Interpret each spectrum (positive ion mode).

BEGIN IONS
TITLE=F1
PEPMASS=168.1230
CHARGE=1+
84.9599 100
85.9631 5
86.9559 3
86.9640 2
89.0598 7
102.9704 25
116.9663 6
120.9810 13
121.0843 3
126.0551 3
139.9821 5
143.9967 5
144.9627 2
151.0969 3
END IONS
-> Likely formula C6H14O4 ([M+NH4]+, ion C6H18NO4+). Much of the strong signal is not assigned to this ion. Observed at 0.2 min.

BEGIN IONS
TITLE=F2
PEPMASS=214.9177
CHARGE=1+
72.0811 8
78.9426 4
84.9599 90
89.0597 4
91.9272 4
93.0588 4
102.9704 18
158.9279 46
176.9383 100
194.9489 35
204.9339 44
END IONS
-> Reads as inorganic or metal-containing ion. Confidence 0.80. Observed at 0.2 min.

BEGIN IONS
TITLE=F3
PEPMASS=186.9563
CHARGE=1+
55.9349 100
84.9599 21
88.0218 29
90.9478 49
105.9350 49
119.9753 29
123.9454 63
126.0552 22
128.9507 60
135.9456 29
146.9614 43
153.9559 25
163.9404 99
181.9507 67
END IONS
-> Reads as inorganic or metal-containing ion. Confidence 0.80. Observed at 0.2 min.

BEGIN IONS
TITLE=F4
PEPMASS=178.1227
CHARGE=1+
58.0656 17 C3H8N+
67.0545 3
72.0810 4 C4H10N+
84.0444 4 C4H6NO+
84.0809 83 C5H10N+
86.0966 8 C5H12N+
91.0545 14 C7H7+
110.0714 39
119.0492 56 C8H7O+
129.1021 8
130.0864 4
155.9748 19
156.0772 17
178.1228 100 precursor
END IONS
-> Likely formula C11H15NO ([M+H]+, ion C11H16NO+). Confidence 0.89. Observed at 0.2 min.
Candidates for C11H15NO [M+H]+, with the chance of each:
- 7% 1-methyl-2-(phenoxymethyl)azetidine, CN1CCC1COc1ccccc1
- 5% 4-phenoxypiperidine, c1ccc(OC2CCNCC2)cc1
- 88% none of these

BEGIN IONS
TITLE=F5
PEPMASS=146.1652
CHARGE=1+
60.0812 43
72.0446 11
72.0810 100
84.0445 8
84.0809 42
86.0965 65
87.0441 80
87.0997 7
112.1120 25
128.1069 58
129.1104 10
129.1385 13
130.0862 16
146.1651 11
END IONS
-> Composition C7H20N3+; not identified further. A better scan would help confirm this. Observed at 0.3 min.

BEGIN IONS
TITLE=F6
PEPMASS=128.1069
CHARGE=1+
58.0656 10 C3H8N+
60.0448 8 C2H6NO+
69.0702 25 C5H9+
72.0447 12 C3H6NO+
72.0811 21 C4H10N+
74.0603 5 C3H8NO+
84.0809 70 C5H10N+
86.0602 16 C4H8NO+
86.0966 46 C5H12N+
100.0244 8
105.0034 8
110.0794 5
112.1121 100
128.1071 91 precursor
END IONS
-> Composition C7H14NO+; not identified further. Confidence 0.99. Observed at 0.3 min.

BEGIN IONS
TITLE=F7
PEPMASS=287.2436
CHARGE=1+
72.0446 2
72.0811 1
99.0917 2
100.0757 100 C5H10NO+ (piece *CCCNC(C)=O)
101.0789 2
112.1121 1
171.1492 88 C9H19N2O+ (piece *CCCCNCCCNC(C)=O)
172.1528 4
269.2333 4 C14H29N4O+
287.2437 19 precursor
END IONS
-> Likely N1,N12-Diacetylspermine, CC(=O)NCCCNCCCCNCCCNC(C)=O (C14H30N4O2, [M+H]+). Class: Carboximidic acids and derivatives. Confidence 0.73. Observed at 0.3 min.
Candidates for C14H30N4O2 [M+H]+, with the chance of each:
- 73% N1,N12-Diacetylspermine, CC(=O)NCCCNCCCCNCCCNC(C)=O
- 27% none of these

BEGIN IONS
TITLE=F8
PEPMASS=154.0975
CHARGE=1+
95.0604 100 C5H7N2+
96.0636 3
112.0870 29 C5H10N3+
136.0871 21 C7H10N3+
137.0710 8 C7H9N2O+
154.0976 35 precursor
END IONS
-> Tentatively N-Acetylhistamine, CC(=O)NCCc1c[nH]cn1 (C7H11N3O, [M+H]+). Confidence 0.58. Observed at 0.3 min.
Candidates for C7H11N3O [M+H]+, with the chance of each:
- 58% N-Acetylhistamine, CC(=O)NCCc1c[nH]cn1
- 42% none of these

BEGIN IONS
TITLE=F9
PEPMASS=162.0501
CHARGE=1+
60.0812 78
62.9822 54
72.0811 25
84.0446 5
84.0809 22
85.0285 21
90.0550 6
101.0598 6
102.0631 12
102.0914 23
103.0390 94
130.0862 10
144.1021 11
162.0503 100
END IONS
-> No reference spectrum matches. No formula scored well. Small ions: 90.0550 C3H8NO2+, 84.0446 C4H6NO+. Observed at 0.3 min.

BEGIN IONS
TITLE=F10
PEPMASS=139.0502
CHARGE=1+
68.0498 1
84.0808 1
91.0543 1
93.0447 10 C5H5N2+
93.0698 3
95.0603 17 C5H7N2+
97.0396 2
103.0542 1
121.0397 79 C6H5N2O+
121.0647 46
122.0432 3
122.0680 7
139.0502 100 precursor
END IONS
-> Likely Urocanic acid, O=C(O)C=Cc1cnc[nH]1 (C6H6N2O2, [M+H]+). Class: Azoles. Confidence 0.77. Observed at 0.3 min.
Candidates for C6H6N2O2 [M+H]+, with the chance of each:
- 77% Urocanic acid, O=C(O)C=Cc1cnc[nH]1
- 5% 2-(1H-pyrimidin-6-ylidene)acetic acid, O=C(O)C=C1C=CN=CN1
- 18% none of these

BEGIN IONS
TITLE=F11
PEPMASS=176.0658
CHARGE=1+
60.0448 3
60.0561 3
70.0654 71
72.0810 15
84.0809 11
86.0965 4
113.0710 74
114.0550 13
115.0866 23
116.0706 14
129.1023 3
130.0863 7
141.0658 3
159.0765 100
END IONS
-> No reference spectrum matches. No formula scored well. Small ions: 113.0710 C5H9N2O+. Observed at 0.3 min.

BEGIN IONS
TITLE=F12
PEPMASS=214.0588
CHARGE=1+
70.0655 100 C4H8N+
72.0811 26 C4H10N+
84.0809 15 C5H10N+
86.0966 7 C5H12N+
98.0965 15 C6H12N+
99.0918 14 C5H11N2+
110.0714 31 C5H8N3+
112.1123 7
115.1231 11
116.0707 25 C5H10NO2+
129.1387 9
156.0769 10 C6H10N3O2+
179.0815 7
214.0588 9 precursor
END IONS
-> Tentative composition C6H13KN3O3+. Class: Carboxylic acids and derivatives. Confidence 0.54. Observed at 0.3 min.
Candidates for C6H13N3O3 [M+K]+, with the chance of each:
- 36% Citrulline, NC(=O)NCCCC(N)C(=O)O
- 64% none of these

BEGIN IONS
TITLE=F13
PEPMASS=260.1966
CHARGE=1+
70.0655 3
72.0811 5 C4H10N+
84.0809 100 C5H10N+
85.0842 3
86.0966 48 C5H12N+
101.1074 6 C5H13N2+
129.1023 57 C6H13N2O+
130.0500 6 C5H8NO3+
130.0863 38 C6H12NO2+
147.0765 9 C5H11N2O3+
147.1129 61 C6H15N2O2+
242.1860 5 C12H24N3O2+
243.1702 9 C12H23N2O3+
260.1967 33 precursor
END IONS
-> Tentatively H-Lys-Leu-OH, CC(C)CC(NC(=O)C(N)CCCCN)C(=O)O or a related isomer (C12H25N3O3, [M+H]+). Class: Carboxylic acids and derivatives. Confidence 0.56. Observed at 0.3 min.
Candidates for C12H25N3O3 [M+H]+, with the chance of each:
- 56% H-Lys-Leu-OH, CC(C)CC(NC(=O)C(N)CCCCN)C(=O)O
- 4% Lysyl-Isoleucine, CCC(C)C(NC(=O)C(N)CCCCN)C(=O)O
- 40% none of these

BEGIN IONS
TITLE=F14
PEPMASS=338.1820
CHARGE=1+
60.0561 16
70.0655 46 C4H8N+
72.0811 12 C4H10N+
84.0809 17 C5H10N+
86.0966 36 C5H12N+
112.0506 44 C4H6N3O+
112.0870 12 C5H10N3+
116.0706 12 C5H10NO2+
136.0758 54 C8H10NO+
158.0926 14 C6H12N3O2+
175.1191 57 C6H15N4O2+
206.0928 11 C10H12N3O2+
321.1557 16 C15H21N4O4+
338.1819 100 precursor
END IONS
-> Tentatively Kyotorphin, N=C(N)NCCCC(NC(=O)C(N)Cc1ccc(O)cc1)C(=O)O or a related isomer (C15H23N5O4, [M+H]+). Class: Carboxylic acids and derivatives. Confidence 0.50. Observed at 0.3 min.
Candidates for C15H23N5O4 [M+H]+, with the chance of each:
- 38% Kyotorphin, N=C(N)NCCCC(NC(=O)C(N)Cc1ccc(O)cc1)C(=O)O
- 35% Arginyltyrosine, N=C(N)NCCCC(N)C(=O)NC(Cc1ccc(O)cc1)C(=O)O
- 27% none of these

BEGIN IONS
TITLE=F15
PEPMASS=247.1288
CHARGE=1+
72.0811 49 C4H10N+
83.0605 10 C4H7N2+
84.0445 41 C4H6NO+
86.0965 100 C5H12N+
102.0550 7 C4H8NO2+
118.0863 45 C5H12NO2+
129.1023 6 C6H13N2O+
138.0913 4 C8H12NO+
182.1290 4
183.1129 85 C9H15N2O2+
184.1162 6
211.1078 5 C10H15N2O3+
228.1344 22
229.1183 38 C10H17N2O4+
END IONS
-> Tentatively H-glu-val-oh, CC(C)C(NC(=O)C(N)CCC(=O)O)C(=O)O or a related isomer (C10H18N2O5, [M+H]+). Class: Carboxylic acids and derivatives. Confidence 0.63. Observed at 0.4 min.
Candidates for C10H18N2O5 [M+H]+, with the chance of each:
- 63% H-glu-val-oh, CC(C)C(NC(=O)C(N)CCC(=O)O)C(=O)O
- 4% gamma-glutamylvaline, CC(C)C(NC(=O)CCC(N)C(=O)O)C(=O)O
- 33% none of these

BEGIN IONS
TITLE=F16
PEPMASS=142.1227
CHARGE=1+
55.0547 5 C4H7+
57.0340 8 C3H5O+
69.0702 26 C5H9+
71.0495 12 C4H7O+
72.0811 27 C4H10N+
74.0603 11 C3H8NO+
86.0602 19 C4H8NO+
86.0965 58 C5H12N+
88.0758 7 C4H10NO+
98.0965 4 C6H12N+
100.0757 18 C5H10NO+
123.0552 3
124.0751 3
142.1228 100 precursor
END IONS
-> Likely formula C8H15NO ([M+H]+, ion C8H16NO+). Confidence 0.70. Observed at 0.4 min.

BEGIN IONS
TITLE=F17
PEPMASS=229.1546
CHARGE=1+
58.0656 2 C3H8N+
60.0812 3 C3H10N+ protonated trimethylamine
70.0654 8 C4H8N+ pyrrolinium (proline/pyrrolidine immonium)
72.0810 16 C4H10N+
83.0605 2 C4H7N2+
84.0445 13 C4H6NO+
100.0757 4 C5H10NO+
118.0863 11 C5H12NO2+
124.0758 2 C7H10NO+
138.0914 2 C8H12NO+
142.0863 16 C7H12NO2+
183.1129 17 C9H15N2O2+
211.1440 2 C11H19N2O2+
229.1548 100 precursor
END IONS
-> Likely Tmap, CC(C(=O)N1CCCC1C(=O)[O-])[N+](C)(C)C (C11H21N2O3, [M]+). Class: Carboxylic acids and derivatives. Confidence 0.70. Observed at 0.4 min.
Candidates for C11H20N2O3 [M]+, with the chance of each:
- 70% Tmap, CC(C(=O)N1CCCC1C(=O)[O-])[N+](C)(C)C
- 30% none of these

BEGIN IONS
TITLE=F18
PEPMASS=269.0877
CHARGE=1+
110.0713 13 C5H8N3+
117.0547 2
121.0647 2
136.0618 1
136.0757 1
137.0458 100 C5H5N4O+ (piece *n1cnc2c(=O)nc[nH]c21)
138.0500 2
152.0568 58
153.0407 1
153.0600 5
156.0768 1
182.0812 1
223.1555 1
251.1502 1
END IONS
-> Likely Inosine, O=c1nc[nH]c2c1ncn2C1OC(CO)C(O)C1O (C10H12N4O5, [M+H]+). Class: Purine nucleosides. Confidence 0.70. Observed at 0.4 min.
Candidates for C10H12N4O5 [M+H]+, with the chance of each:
- 70% Inosine, O=c1nc[nH]c2c1ncn2C1OC(CO)C(O)C1O
- 4% Allopurinol riboside, OCC1OC(n2ncc3c(O)ncnc32)C(O)C1O
- 26% none of these

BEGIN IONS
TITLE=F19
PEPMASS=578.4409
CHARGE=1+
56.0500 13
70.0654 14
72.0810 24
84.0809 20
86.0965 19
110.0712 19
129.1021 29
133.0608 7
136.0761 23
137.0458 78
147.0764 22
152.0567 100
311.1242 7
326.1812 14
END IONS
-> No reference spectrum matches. No formula scored well. Small ions: 147.0764 C5H11N2O3+, 137.0458 C5H5N4O+, 136.0761 C8H10NO+, 129.1021 C6H13N2O+, 110.0712 C5H8N3+, 86.0965 C5H12N+, 84.0809 C5H10N+, 72.0810 C4H10N+, 70.0654 C4H8N+, 56.0500 C3H6N+. Commonly read as 136.0761 (tyrosine immonium), 110.0712 (histidine immonium), 86.0965 (leucine or isoleucine immonium), though other structures fit. Observed at 0.4 min.

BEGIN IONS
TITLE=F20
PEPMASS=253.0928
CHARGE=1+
74.0603 2
86.0966 3
91.0542 1
117.0547 3
119.0493 2
120.0809 100 C8H10N+
121.0649 3
121.0841 4
136.0621 6
136.0758 31 C8H10NO+
137.0459 98 C5H5N4O+ (piece *n1cnc2c(=O)[nH]cnc21)
138.0499 3
165.0546 1
182.0812 2
END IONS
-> Likely Deoxyinosine, O=c1[nH]cnc2c1ncn2C1CC(O)C(CO)O1 (C10H12N4O4, [M+H]+). Class: Purine nucleosides. Confidence 0.74. Observed at 0.4 min.
Candidates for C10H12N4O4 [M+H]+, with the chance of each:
- 74% Deoxyinosine, O=c1[nH]cnc2c1ncn2C1CC(O)C(CO)O1
- 26% none of these

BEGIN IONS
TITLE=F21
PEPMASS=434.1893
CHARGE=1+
70.0655 9 C4H8N+
72.0811 60 C4H10N+
84.0809 7 C5H10N+
127.0866 18 C6H11N2O+
129.1022 7 C6H13N2O+
137.0459 11
169.0972 46 C8H13N2O2+
182.1290 8 C9H16N3O+
201.0693 27
217.1549 17 C10H21N2O3+
306.1296 6 C12H24N3O2S2+
323.1570 13 C12H27N4O2S2+
416.1789 7 C17H30N5O3S2+
434.1892 100 precursor
END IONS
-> Likely formula C17H31N5O4S2 ([M+H]+, ion C17H32N5O4S2+). Class: Carboxylic acids and derivatives. Confidence 0.85. Observed at 0.4 min.

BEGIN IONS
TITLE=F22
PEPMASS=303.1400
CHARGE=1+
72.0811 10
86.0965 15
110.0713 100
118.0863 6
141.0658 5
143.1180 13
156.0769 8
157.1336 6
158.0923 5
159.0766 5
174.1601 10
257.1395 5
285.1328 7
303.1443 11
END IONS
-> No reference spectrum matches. Tentative formulas, best first: C10H19N6O5+ 0.37. Small ions: 156.0769 C6H10N3O2+, 110.0713 C5H8N3+, 86.0965 C5H12N+, 72.0811 C4H10N+. Commonly read as 110.0713 (histidine immonium), though other structures fit. Observed at 0.4 min.

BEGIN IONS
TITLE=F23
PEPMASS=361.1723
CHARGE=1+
72.0811 58 C4H10N+
84.0445 41 C4H6NO+
86.0965 100 C5H12N+
102.0550 39 C4H8NO2+
118.0863 30 C5H12NO2+
120.0655 25 C4H10NO3+
129.1022 32 C6H13N2O+
147.0764 26 C5H11N2O3+
183.1127 26 C9H15N2O2+
200.1393 53 C9H18N3O2+
201.1234 53 C9H17N2O3+
216.0980 26 C8H14N3O4+
226.0824 27 C9H12N3O4+
244.0926 26 C9H14N3O5+
END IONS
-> Likely formula C14H24N4O7 ([M+H]+, ion C14H25N4O7+). Confidence 0.98. Observed at 0.4 min.
Candidates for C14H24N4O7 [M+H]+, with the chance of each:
- 9% Glu-Val-Asn, CC(C)C(NC(=O)C(N)CCC(=O)O)C(=O)NC(CC(N)=O)C(=O)O
- 3% Glu-Asn-Val, CC(C)C(NC(=O)C(CC(N)=O)NC(=O)C(N)CCC(=O)O)C(=O)O
- 88% none of these

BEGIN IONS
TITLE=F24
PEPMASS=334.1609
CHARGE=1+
60.0448 12 C2H6NO+
72.0810 21 C4H10N+
74.0603 15 C3H8NO+
84.0809 16 C5H10N+
86.0965 88 C5H12N+
87.0554 13 C3H7N2O+
118.0863 14 C5H12NO2+
171.0765 13 C7H11N2O3+
173.1286 93 C8H17N2O2+
187.1440 63 C9H19N2O2+
189.0870 29 C7H13N2O4+
201.1234 100 C9H17N2O3+
217.0821 22 C8H13N2O5+
229.1185 12 C10H17N2O4+
END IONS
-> Likely formula C13H23N3O7 ([M+H]+, ion C13H24N3O7+). Class: Polypeptides. Confidence 0.97. Observed at 0.4 min.
Candidates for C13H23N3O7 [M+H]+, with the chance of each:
- 11% Ser-Leu-Asp, CC(C)CC(NC(=O)C(N)CO)C(=O)NC(CC(=O)O)C(=O)O
- 3% Ser-Ile-Asp, CCC(C)C(NC(=O)C(N)CO)C(=O)NC(CC(=O)O)C(=O)O
- 86% none of these

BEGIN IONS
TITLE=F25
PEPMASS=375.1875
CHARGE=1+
72.0811 31 C4H10N+
84.0445 49 C4H6NO+
84.0809 25 C5H10N+
86.0965 90 C5H12N+
118.0863 30 C5H12NO2+
129.0659 23 C5H9N2O2+
129.1023 47 C6H13N2O+
130.0499 69 C5H8NO3+
134.0448 21 C4H8NO4+
147.0765 100 C5H11N2O3+
183.1129 22 C9H15N2O2+
197.1285 21 C10H17N2O2+
200.1394 38 C9H18N3O2+
201.1235 56 C9H17N2O3+
END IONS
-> Tentatively Leu-Asp-Gln, CC(C)CC(N)C(=O)NC(CC(=O)O)C(=O)NC(CCC(N)=O)C(=O)O or a related isomer (C15H26N4O7, [M+H]+). Class: Polypeptides. Confidence 0.52. Observed at 0.4 min.
Candidates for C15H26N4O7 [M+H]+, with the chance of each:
- 16% Leu-Asp-Gln, CC(C)CC(N)C(=O)NC(CC(=O)O)C(=O)NC(CCC(N)=O)C(=O)O
- 84% none of these

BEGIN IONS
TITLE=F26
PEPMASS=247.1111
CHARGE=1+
70.0654 100 C4H8N+
72.0811 22 C4H10N+
86.0965 55 C5H12N+
87.0554 22 C3H7N2O+
104.0528 14 C4H10NS+
116.0707 22 C5H10NO2+
118.0863 15 C5H12NO2+
141.1022 31 C7H13N2O+
166.0864 42 C9H12NO2+
183.1129 17 C9H15N2O2+
187.1077 22 C8H15N2O3+
212.0918 34
229.1184 17
247.1104 23 precursor
END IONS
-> Tentative composition C10H19N2O3S+. Class: Carboxylic acids and derivatives. Confidence 0.55. Observed at 0.4 min.
Candidates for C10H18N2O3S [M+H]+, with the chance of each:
- 22% Prolyl-Methionine, CSCCC(NC(=O)C1CCCN1)C(=O)O
- 78% none of these

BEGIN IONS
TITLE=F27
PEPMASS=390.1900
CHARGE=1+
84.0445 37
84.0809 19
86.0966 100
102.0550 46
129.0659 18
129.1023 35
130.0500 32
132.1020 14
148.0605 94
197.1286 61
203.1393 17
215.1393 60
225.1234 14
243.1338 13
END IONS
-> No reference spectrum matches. No formula scored well. Small ions: 148.0605 C5H10NO4+, 132.1020 C6H14NO2+, 130.0500 C5H8NO3+, 129.1023 C6H13N2O+, 129.0659 C5H9N2O2+, 102.0550 C4H8NO2+, 86.0966 C5H12N+, 84.0809 C5H10N+, 84.0445 C4H6NO+. Commonly read as 86.0966 (leucine or isoleucine immonium), 84.0809 (lysine or pipecolate immonium), 84.0445 (glutamate or glutamine fragment), though other structures fit. Observed at 0.5 min.

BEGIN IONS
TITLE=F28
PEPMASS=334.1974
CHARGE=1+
72.0811 6 C4H10N+
74.0603 14 C3H8NO+
84.0809 8 C5H10N+
86.0965 53 C5H12N+
101.0710 17 C4H9N2O+
142.1227 6 C8H16NO+
143.1179 6 C7H15N2O+
173.1286 19 C8H17N2O2+
186.1485 8 C10H20NO2+
187.1441 100 C9H19N2O2+
188.1477 7
201.1235 8 C9H17N2O3+
215.1393 24 C10H19N2O3+
251.1755 6
END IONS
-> Tentatively Leu-Thr-Thr, CC(C)CC(N)C(=O)NC(C(=O)NC(C(=O)O)C(C)O)C(C)O or a related isomer (C14H27N3O6, [M+H]+). Confidence 0.51. Observed at 0.5 min.
Candidates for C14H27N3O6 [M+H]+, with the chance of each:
- 28% Leu-Thr-Thr, CC(C)CC(N)C(=O)NC(C(=O)NC(C(=O)O)C(C)O)C(C)O
- 8% Ile-Thr-Thr, CCC(C)C(N)C(=O)NC(C(=O)NC(C(=O)O)C(C)O)C(C)O
- 64% none of these

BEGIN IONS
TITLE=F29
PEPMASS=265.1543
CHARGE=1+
100.0757 23 C5H10NO+
103.0542 2
120.0808 100 C8H10N+
121.0842 4
131.0491 3
149.0598 3
166.0864 66 C9H12NO2+
167.0900 3
END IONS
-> Tentatively 2-(5-aminopentanoylamino)-3-phenylpropanoic acid, NCCCCC(=O)NC(Cc1ccccc1)C(=O)O or a related isomer (C14H20N2O3, [M+H]+). Class: Carboxylic acids and derivatives. Confidence 0.52. Observed at 0.5 min.
Candidates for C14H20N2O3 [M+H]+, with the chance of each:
- 24% 2-(5-aminopentanoylamino)-3-phenylpropanoic acid, NCCCCC(=O)NC(Cc1ccccc1)C(=O)O
- 11% 2-(4-aminopentanoylamino)-3-phenylpropanoic acid, CC(N)CCC(=O)NC(Cc1ccccc1)C(=O)O
- 4% 2-[(4-amino-2-methylbutanoyl)amino]-3-phenylpropanoic acid, CC(CCN)C(=O)NC(Cc1ccccc1)C(=O)O
- 61% none of these

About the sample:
Species: Homo sapiens
Mass spectrometer: Q Exactive
Preparation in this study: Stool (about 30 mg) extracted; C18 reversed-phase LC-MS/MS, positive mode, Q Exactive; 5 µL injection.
Clinical group: inflammatory bowel disease
Material: feces
Method: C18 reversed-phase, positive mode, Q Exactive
Dataset: SEED - Hyperbaric
